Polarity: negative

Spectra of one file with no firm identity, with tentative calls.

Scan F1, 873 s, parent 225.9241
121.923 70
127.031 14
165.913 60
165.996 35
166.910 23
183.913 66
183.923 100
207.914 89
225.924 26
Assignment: Likely inorganic or metal-containing ion. (p = 0.80)

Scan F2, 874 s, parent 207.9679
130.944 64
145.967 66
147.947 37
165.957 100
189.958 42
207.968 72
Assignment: Likely inorganic or metal-containing ion. (p = 0.80)

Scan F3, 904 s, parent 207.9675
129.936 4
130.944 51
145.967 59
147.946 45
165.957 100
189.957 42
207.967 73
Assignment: Likely inorganic or metal-containing ion. (p = 0.80)

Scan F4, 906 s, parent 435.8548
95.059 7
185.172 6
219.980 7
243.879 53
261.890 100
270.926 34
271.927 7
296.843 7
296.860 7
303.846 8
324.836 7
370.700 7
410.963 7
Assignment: Likely inorganic or metal-containing ion. (p = 0.65)

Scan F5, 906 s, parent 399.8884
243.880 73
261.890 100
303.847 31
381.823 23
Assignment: Likely inorganic or metal-containing ion. (p = 0.80)

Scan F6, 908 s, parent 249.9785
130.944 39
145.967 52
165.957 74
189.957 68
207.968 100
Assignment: Likely inorganic or metal-containing ion. (p = 0.80)

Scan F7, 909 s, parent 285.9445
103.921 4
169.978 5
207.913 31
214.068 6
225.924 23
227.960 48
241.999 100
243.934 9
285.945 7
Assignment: Likely inorganic or metal-containing ion. (p = 0.80)

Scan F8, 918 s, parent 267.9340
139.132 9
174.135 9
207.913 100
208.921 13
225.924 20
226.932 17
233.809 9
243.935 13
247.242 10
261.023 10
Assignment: Mass differences fit C2H2O to 225.924, C2H4O2 to 207.913. Formula: undetermined. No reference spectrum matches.

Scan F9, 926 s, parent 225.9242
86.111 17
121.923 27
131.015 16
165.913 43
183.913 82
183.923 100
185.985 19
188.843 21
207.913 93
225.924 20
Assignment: Likely inorganic or metal-containing ion. (p = 0.80)

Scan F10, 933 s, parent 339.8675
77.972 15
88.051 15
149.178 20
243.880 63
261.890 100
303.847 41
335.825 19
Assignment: Likely inorganic or metal-containing ion. (p = 0.80)

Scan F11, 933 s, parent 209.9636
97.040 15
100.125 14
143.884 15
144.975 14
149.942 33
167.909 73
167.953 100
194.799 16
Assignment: Likely inorganic or metal-containing ion. (p = 0.80)

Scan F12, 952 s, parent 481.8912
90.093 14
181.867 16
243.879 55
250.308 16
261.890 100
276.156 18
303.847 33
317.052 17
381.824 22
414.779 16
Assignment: Likely inorganic or metal-containing ion. (p = 0.80)

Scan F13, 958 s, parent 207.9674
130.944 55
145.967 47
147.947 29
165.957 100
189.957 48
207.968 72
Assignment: Likely inorganic or metal-containing ion. (p = 0.80)

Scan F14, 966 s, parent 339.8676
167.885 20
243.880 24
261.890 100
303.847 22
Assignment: Likely inorganic or metal-containing ion. (p = 0.65)

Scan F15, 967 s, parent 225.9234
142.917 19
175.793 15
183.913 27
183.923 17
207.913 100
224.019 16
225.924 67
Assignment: Likely inorganic or metal-containing ion. (p = 0.80)

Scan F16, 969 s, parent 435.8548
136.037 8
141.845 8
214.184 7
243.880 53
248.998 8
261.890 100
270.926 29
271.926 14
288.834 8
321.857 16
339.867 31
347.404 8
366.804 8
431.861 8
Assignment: Likely inorganic or metal-containing ion. (p = 0.80)

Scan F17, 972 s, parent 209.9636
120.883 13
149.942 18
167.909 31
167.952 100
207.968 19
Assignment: Likely inorganic or metal-containing ion. (p = 0.65)

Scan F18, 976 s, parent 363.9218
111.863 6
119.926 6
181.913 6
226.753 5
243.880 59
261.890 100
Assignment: Likely inorganic or metal-containing ion. (p = 0.65)

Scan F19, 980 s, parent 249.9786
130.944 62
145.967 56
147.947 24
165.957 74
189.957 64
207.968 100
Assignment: Likely inorganic or metal-containing ion. (p = 0.80)

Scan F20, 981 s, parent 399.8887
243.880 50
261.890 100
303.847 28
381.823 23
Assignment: Likely inorganic or metal-containing ion. (p = 0.80)

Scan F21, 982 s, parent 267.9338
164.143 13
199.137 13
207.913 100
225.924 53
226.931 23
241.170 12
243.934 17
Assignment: Mass differences fit C2H2O to 225.924, C2H4O2 to 207.913. Formula: undetermined. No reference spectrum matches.

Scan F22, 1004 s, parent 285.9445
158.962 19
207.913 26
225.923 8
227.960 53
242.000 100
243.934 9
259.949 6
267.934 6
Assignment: Likely inorganic or metal-containing ion. (p = 0.80)

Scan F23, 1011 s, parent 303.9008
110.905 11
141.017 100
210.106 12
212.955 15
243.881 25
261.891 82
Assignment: Mass differences fit C2H2O to 261.891, C2H4O2 to 243.881. Formula: undetermined. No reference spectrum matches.

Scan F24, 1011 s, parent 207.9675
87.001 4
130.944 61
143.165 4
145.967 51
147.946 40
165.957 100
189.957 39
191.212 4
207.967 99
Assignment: Likely inorganic or metal-containing ion. (p = 0.80)

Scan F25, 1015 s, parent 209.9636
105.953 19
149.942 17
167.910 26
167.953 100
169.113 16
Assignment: Likely inorganic or metal-containing ion. (p = 0.65)

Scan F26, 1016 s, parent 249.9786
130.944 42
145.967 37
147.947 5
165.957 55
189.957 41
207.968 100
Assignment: Likely inorganic or metal-containing ion. (p = 0.80)

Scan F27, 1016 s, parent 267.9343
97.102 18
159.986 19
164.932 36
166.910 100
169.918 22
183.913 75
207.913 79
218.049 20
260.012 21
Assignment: Likely inorganic or metal-containing ion. (p = 0.65)

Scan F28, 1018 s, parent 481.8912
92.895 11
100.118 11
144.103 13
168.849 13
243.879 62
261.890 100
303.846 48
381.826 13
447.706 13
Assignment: Likely inorganic or metal-containing ion. (p = 0.80)
